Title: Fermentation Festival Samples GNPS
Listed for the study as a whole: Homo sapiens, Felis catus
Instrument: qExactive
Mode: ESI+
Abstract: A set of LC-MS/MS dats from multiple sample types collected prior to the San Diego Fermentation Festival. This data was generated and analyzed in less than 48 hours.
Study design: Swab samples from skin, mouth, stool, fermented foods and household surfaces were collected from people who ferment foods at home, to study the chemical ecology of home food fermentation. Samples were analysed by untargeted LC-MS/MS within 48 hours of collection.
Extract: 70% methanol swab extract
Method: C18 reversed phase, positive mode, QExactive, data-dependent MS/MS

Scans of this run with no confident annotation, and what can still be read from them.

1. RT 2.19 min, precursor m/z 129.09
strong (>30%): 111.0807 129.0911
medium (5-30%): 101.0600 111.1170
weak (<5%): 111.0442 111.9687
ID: Small ions: 111.0807 C7H11O+, 101.0600 C5H9O2+.

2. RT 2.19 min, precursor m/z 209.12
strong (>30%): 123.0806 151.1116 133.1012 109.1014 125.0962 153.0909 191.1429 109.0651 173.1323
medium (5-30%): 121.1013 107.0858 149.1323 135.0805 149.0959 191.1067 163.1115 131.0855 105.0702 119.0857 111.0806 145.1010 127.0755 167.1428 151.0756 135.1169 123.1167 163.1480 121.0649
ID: No confident match or formula.

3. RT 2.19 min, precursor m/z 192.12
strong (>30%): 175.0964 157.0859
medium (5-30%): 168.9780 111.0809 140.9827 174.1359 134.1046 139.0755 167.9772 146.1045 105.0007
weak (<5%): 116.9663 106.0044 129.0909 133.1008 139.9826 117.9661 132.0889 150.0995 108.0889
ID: No confident match or formula.

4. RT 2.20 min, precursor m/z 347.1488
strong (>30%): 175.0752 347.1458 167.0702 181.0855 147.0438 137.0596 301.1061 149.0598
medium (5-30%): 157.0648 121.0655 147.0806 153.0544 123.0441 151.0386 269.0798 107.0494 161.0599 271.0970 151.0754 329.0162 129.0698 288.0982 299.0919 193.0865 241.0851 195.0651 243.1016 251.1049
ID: Small ions: 153.0544 C8H9O3+, 129.0698 C10H9+, 123.0441 C7H7O2+, 107.0494 C7H7O+.

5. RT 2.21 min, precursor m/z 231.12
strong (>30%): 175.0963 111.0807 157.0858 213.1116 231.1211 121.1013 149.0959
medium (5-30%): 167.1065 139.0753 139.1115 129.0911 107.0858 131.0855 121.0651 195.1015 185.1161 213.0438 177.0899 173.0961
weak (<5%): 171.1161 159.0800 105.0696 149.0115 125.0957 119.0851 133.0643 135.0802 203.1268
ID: Small ions: 157.0858 C8H13O3+, 131.0855 C10H11+, 107.0858 C8H11+.

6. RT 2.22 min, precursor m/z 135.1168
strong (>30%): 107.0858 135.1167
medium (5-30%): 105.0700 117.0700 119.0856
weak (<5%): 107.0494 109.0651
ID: Small ions: 119.0856 C9H11+, 107.0858 C8H11+, 105.0700 C8H9+.

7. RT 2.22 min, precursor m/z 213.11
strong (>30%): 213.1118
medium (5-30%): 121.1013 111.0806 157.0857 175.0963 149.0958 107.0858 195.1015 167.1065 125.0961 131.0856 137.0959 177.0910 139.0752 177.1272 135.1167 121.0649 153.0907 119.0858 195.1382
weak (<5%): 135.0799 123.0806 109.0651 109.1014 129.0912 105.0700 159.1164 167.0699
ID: Small ions: 157.0857 C8H13O3+, 149.0958 C10H13O+, 137.0959 C9H13O+, 129.0912 C7H13O2+.

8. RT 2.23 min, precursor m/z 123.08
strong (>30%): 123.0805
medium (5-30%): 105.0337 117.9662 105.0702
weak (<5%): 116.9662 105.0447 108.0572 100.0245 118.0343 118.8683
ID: Small ions: 105.0702 C8H9+.

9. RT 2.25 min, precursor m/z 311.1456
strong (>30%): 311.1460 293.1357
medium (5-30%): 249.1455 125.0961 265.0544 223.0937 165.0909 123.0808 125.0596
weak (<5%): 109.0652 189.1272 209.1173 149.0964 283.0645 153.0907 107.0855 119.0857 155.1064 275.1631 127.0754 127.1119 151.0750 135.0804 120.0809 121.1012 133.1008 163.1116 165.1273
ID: Small ions: 165.1273 C11H17O+, 155.1064 C9H15O2+, 149.0964 C10H13O+, 135.0804 C9H11O+, 133.1008 C10H13+, 127.1119 C8H15O+, 127.0754 C7H11O2+, 125.0961 C8H13O+, 125.0596 C7H9O2+, 123.0808 C8H11O+, 119.0857 C9H11+, 109.0652 C7H9O+, 107.0855 C8H11+.

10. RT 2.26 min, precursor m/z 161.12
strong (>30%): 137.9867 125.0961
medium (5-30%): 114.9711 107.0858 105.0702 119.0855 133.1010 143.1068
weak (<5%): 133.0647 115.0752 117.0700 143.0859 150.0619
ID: Small ions: 133.1010 C10H13+, 119.0855 C9H11+, 107.0858 C8H11+, 105.0702 C8H9+.

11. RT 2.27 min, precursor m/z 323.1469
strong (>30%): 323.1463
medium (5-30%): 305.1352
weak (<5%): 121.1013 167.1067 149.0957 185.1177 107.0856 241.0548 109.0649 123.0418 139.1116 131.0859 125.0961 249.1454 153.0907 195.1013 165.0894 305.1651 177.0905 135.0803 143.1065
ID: Small ions: 139.1116 C9H15O+, 135.0803 C9H11O+, 131.0859 C10H11+, 125.0961 C8H13O+, 109.0649 C7H9O+, 107.0856 C8H11+.

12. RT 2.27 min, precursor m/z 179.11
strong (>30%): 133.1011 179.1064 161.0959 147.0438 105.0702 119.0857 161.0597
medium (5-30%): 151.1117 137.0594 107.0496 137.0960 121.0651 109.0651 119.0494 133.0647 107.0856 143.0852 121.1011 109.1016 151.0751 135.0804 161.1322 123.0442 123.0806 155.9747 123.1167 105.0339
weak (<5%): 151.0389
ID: Unknown.

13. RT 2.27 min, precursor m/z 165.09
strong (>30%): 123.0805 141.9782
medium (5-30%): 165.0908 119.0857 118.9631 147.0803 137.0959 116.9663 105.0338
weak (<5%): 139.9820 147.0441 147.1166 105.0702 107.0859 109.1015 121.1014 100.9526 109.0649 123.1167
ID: Small ions: 137.0959 C9H13O+, 123.0805 C8H11O+, 119.0857 C9H11+.

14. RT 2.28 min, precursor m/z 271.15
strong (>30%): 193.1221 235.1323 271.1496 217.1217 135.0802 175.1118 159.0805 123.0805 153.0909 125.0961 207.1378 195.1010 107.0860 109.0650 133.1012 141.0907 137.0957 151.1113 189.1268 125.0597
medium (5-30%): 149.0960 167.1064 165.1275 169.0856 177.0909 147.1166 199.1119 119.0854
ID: Small ions: 147.1166 C11H15+, 133.1012 C10H13+, 119.0854 C9H11+, 107.0860 C8H11+.

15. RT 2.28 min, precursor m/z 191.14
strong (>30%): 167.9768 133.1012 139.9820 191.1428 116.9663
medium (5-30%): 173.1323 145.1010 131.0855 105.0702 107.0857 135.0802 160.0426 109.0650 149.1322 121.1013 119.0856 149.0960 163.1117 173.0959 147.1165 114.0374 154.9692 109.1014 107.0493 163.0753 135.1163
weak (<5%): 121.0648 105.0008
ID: Small ions: 149.1322 C11H17+, 147.1165 C11H15+, 145.1010 C11H13+, 135.1163 C10H15+, 133.1012 C10H13+, 131.0855 C10H11+, 119.0856 C9H11+, 109.1014 C8H13+.
